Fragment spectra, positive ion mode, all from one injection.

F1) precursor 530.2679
strong (>30%): 70.0655 [C4H8N+] 72.0812 [C4H10N+] 86.0966 [C5H12N+] 209.0923 [C10H13N2O3+] 226.1190 [C10H16N3O3+] 322.1742 441.2244 530.2710 [C23H37N7NaO6+ precursor]
medium (5-30%): 129.1026 357.2117 [C14H30N4NaO5+ (loss of C9H7N3O)]
Which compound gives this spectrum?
C23H37N7NaO6+; most likely C23H37N7O6 as [M+Na]+. No structure assigned. Retention 62 s.
Candidates for C23H37N7O6 [M+Na]+, with the chance of each: CC(C)CC(NC(=O)C(C)N)C(=O)N1CCCC1C(=O)NC(Cc1c[nH]cn1)C(=O)NC(C)C(=O)O: 0.07 | CCC(C)C(N)C(=O)NC(C)C(=O)N1CCCC1C(=O)NC(Cc1cnc[nH]1)C(=O)NC(C)C(=O)O (in silico): 0.04 | CCC(C)C(NC(=O)C1CCCN1C(=O)C(C)NC(=O)C(N)Cc1cnc[nH]1)C(=O)NC(C)C(=O)O (in silico): 0.03 | something else: 0.86

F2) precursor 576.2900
strong (>30%): 72.0812 [C4H10N+] 86.0966 [C5H12N+] 201.1242 [C9H17N2O3+]
medium (5-30%): 70.0654 [C4H8N+] 84.0445 [C4H6NO+] 84.0809 [C5H10N+] 102.0550 [C4H8NO2+] 129.1026 183.1128 [C9H15N2O2+] 199.1809 [C11H23N2O+]
Annotation?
C24H42N5O11+; most likely C24H41N5O11 as [M+H]+. No structure assigned. Retention 63 s.

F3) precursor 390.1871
strong (>30%): 70.0655 [C4H8N+] 84.0446 [C4H6NO+] 86.0966 [C5H12N+] 130.0865 [C6H12NO2+] 169.1338 [C9H17N2O+] 217.1371
medium (5-30%): 72.0810 [C4H10N+] 104.0529 129.1024 175.1081 [C7H15N2O3+]
What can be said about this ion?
[M+H]+ of C16H27N3O8; a weak lead is Glu-Glu-Leu, CC(C)CC(NC(=O)C(CCC(=O)O)NC(=O)C(N)CCC(=O)O)C(=O)O or something close to it. Likely class: Polypeptides. This scan alone may not settle the call. Retention 63 s.
Candidates for C16H27N3O8 [M+H]+, with the chance of each: Glu-Glu-Leu, CC(C)CC(NC(=O)C(CCC(=O)O)NC(=O)C(N)CCC(=O)O)C(=O)O: 0.31 | Glu-Glu-Ile, CCC(C)C(NC(=O)C(CCC(=O)O)NC(=O)C(N)CCC(=O)O)C(=O)O: 0.09 | something else: 0.60

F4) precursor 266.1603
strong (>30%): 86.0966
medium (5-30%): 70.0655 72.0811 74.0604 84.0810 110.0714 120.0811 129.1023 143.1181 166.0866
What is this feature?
Mass differences fit C6H12O6 to 86.0966. By mass alone: 143.1181 C7H15N2O+, 110.0714 C5H8N3+, 86.0966 C5H12N+, 84.0810 C5H10N+, 74.0604 C3H8NO+, 72.0811 C4H10N+, 70.0655 C4H8N+. Often a marker: 86.0966 (leucine or isoleucine immonium), 84.0810 (lysine or pipecolate immonium), 70.0655 (proline immonium); isomers are possible. Ranked ion formulas (unconfirmed): C11H24NO6+, score 0.13. Retention 63 s.

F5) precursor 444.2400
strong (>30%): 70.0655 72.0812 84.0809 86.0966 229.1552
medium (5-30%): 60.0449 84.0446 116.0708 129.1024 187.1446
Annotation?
By mass alone: 116.0708 C5H10NO2+, 86.0966 C5H12N+, 84.0809 C5H10N+, 84.0446 C4H6NO+, 72.0812 C4H10N+, 70.0655 C4H8N+, 60.0449 C2H6NO+. Often a marker: 86.0966 (leucine or isoleucine immonium), 84.0809 (lysine or pipecolate immonium), 84.0446 (glutamate or glutamine fragment); isomers are possible. Retention 64 s.

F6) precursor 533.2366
strong (>30%): 70.0655 [C4H8N+] 141.1023 [C7H13N2O+] 169.0973 [C8H13N2O2+] 318.1484 [C13H24N3O4S+]
medium (5-30%): 72.0811 [C4H10N+] 74.0604 [C3H8NO+] 86.0966 [C5H12N+] 201.0869 [C8H13N2O4+] 214.1184 [C9H16N3O3+] 221.0956
What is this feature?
C21H37N6O8S+; most likely C21H36N6O8S as [M+H]+. No structure assigned. Retention 64 s.
Candidates for C21H36N6O8S [M+H]+, with the chance of each: CSCCC(NC(=O)C(C)NC(=O)C1CCCN1C(=O)C(NC(=O)C(N)CC(N)=O)C(C)O)C(=O)O (in silico): 0.11 | something else: 0.89

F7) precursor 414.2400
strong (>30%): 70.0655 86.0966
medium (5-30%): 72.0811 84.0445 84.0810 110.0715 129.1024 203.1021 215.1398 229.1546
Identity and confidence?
By mass alone: 110.0715 C5H8N3+, 86.0966 C5H12N+, 84.0810 C5H10N+, 84.0445 C4H6NO+, 72.0811 C4H10N+, 70.0655 C4H8N+. Often a marker: 110.0715 (histidine immonium), 86.0966 (leucine or isoleucine immonium), 84.0810 (lysine or pipecolate immonium); isomers are possible. Ranked ion formulas (unconfirmed): C23H32N3O4+, score 0.11. Retention 65 s.

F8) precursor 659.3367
strong (>30%): 70.0655 [C4H8N+] 141.1024 [C7H13N2O+] 169.0975 [C8H13N2O2+]
medium (5-30%): 72.0811 [C4H10N+] 129.1028 159.0768 [C6H11N2O3+] 175.1081 [C7H15N2O3+] 270.1450 [C12H20N3O4+] 333.1775 501.2679
Annotation?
C27H47N8O11+; most likely C27H46N8O11 as [M+H]+. No structure assigned. Likely class: Polypeptides. Retention 65 s.

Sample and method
Organism or sample type: Mus musculus
Acquired on: Q Exactive
Material: duodenum
Method: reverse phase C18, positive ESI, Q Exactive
Extract: methanol-water (1:1)
Data set: ABX 3D Mouse Plates 1-16
Accession: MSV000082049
